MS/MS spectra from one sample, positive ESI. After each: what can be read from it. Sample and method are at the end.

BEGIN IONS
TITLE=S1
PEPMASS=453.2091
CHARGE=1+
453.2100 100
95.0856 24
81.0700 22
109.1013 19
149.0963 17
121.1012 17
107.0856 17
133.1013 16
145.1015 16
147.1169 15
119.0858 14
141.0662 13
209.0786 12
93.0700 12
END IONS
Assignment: C21H34NaO9+; most likely C21H34O9 as [M+Na]+. No structure assigned. A better scan would help confirm this. Observed at 3.9 min.

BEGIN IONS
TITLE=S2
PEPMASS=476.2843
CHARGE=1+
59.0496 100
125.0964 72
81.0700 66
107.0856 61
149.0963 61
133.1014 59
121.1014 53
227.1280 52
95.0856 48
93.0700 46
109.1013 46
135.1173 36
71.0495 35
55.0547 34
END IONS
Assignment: Peaks explained: 125.0964 C8H13O+, 59.0496 C3H7O+. Ion formula probably C23H42NO9+. Observed at 3.9 min.

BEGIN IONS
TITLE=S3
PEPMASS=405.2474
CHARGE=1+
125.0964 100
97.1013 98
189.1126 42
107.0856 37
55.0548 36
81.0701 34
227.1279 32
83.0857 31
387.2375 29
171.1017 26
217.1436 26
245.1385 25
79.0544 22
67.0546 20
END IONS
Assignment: Fragment formulas: 125.0964 C8H13O+, 97.1013 C7H13+. Ion formula probably C20H37O8+. Observed at 3.9 min.

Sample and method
Sample origin: Homo sapiens
MS platform: Q Exactive
Study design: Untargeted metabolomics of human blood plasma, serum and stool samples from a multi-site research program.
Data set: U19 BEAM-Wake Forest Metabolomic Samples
